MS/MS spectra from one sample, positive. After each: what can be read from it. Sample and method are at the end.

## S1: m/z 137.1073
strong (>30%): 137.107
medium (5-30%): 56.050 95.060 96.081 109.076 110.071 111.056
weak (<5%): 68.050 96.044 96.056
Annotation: The ion is C8H13N2+. Eluted at 6.1 min.
Peak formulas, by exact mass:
m/z 137.107 C8H13N2+ precursor
m/z 109.076 C6H9N2+ loss of C2H4
m/z 96.081 C6H10N+ loss of C2H3N
m/z 95.060 C5H7N2+ loss of C3H6
m/z 68.050 C4H6N+ loss of C4H7N
m/z 56.050 C3H6N+ loss of C5H7N

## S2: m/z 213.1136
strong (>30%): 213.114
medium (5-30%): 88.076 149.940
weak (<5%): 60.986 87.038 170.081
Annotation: Reads as inorganic or metal-containing ion. This scan alone may not settle the call. Eluted at 6.1 min.

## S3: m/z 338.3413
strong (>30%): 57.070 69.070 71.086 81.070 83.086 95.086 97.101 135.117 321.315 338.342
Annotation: C22H44NO+; most likely C22H43NO as [M+H]+. No structure assigned. Class: Fatty Acyls. Eluted at 6.1 min.
Peak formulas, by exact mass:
m/z 338.342 C22H44NO+ precursor
m/z 321.315 C22H41O+ loss of NH3
m/z 135.117 C10H15+
m/z 97.101 C7H13+
m/z 95.086 C7H11+
m/z 83.086 C6H11+
m/z 81.070 C6H9+
m/z 71.086 C5H11+
m/z 69.070 C5H9+
m/z 57.070 C4H9+

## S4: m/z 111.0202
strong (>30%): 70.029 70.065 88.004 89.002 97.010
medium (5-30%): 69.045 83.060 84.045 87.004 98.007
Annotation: Not annotated. Eluted at 6.1 min.

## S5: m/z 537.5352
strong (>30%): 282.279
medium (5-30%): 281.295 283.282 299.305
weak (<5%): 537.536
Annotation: Tentatively N-[2-(hexadecanoylamino)ethyl]hexadecanamide, CCCCCCCCCCCCCCCC(=O)NCCNC(=O)CCCCCCCCCCCCCCC or a related isomer (C34H68N2O2, [M+H]+). Class: Fatty Acyls. Eluted at 6.1 min.
Peak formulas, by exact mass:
m/z 537.536 C34H69N2O2+ precursor
m/z 299.305 C18H39N2O+
m/z 282.279 C18H36NO+
m/z 281.295 C18H37N2+
Chance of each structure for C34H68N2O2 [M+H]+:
N-[2-(hexadecanoylamino)ethyl]hexadecanamide, CCCCCCCCCCCCCCCC(=O)NCCNC(=O)CCCCCCCCCCCCCCC, p=68%
other, p=32%

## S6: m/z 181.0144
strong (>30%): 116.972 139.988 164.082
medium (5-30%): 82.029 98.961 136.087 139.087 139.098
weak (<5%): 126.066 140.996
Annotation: Reads as inorganic or metal-containing ion. This scan alone may not settle the call. Eluted at 6.2 min.

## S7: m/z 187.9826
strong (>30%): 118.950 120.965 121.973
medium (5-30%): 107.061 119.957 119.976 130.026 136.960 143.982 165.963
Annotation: Reads as inorganic or metal-containing ion. Eluted at 6.2 min.

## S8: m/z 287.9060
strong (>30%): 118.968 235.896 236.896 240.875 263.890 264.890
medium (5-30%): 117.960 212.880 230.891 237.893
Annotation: Reads as inorganic or metal-containing ion. Eluted at 6.3 min.

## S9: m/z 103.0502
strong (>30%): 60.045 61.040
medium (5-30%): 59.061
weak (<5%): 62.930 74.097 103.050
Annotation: [M+H]+ of C3H6N2O2, probably Acetylurea, CC(=O)NC(N)=O. Eluted at 6.3 min.
Peak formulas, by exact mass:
m/z 103.050 C3H7N2O2+ precursor
m/z 60.045 C2H6NO+ loss of HNCO
m/z 59.061 C2H7N2+ loss of CO2
Chance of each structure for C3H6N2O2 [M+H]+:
Acetylurea, CC(=O)NC(N)=O, p=80%
other, p=20%

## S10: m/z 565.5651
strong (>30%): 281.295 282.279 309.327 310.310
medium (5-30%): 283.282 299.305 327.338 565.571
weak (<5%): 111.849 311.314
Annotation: [M+H]+ of C36H72N2O2; probably N-[2-(hexadecanoylamino)ethyl]octadecanamide, CCCCCCCCCCCCCCCCCC(=O)NCCNC(=O)CCCCCCCCCCCCCCC or a near isomer. Class: Fatty Acyls. Eluted at 6.3 min.
Peak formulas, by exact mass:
m/z 565.571 C36H73N2O2+ precursor
m/z 327.338 C20H43N2O+
m/z 310.310 C20H40NO+
m/z 309.327 C20H41N2+
m/z 299.305 C18H39N2O+
m/z 282.279 C18H36NO+
m/z 281.295 C18H37N2+
Chance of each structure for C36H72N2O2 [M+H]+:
N-[2-(hexadecanoylamino)ethyl]octadecanamide, CCCCCCCCCCCCCCCCCC(=O)NCCNC(=O)CCCCCCCCCCCCCCC, p=73%
other, p=27%

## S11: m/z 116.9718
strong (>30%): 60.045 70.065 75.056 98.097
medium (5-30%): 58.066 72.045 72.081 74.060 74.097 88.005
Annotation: Not annotated. Eluted at 6.3 min.

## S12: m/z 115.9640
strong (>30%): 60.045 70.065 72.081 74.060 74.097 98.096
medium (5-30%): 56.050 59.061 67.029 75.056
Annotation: No confident match or formula. Eluted at 6.3 min.

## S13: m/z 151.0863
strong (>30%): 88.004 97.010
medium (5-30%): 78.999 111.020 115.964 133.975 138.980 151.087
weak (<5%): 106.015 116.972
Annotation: Ion formula probably C8H11N2O+. Much of the strong signal is not assigned to this ion. Eluted at 6.4 min.

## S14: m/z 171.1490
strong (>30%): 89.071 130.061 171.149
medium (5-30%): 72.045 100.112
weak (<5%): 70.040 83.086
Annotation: C9H19N2O+; most likely C9H18N2O as [M+H]+. No structure assigned. Eluted at 6.4 min.

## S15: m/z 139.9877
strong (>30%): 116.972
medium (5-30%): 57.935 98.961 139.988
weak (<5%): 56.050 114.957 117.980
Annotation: Reads as inorganic or metal-containing ion. Eluted at 6.4 min.

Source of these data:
Source given for the study: environmental samples
Acquired on: Q Exactive
Preparation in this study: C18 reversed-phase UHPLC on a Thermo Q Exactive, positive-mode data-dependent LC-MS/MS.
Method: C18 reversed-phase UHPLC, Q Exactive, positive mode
Title: EMP 500 Metabolomics
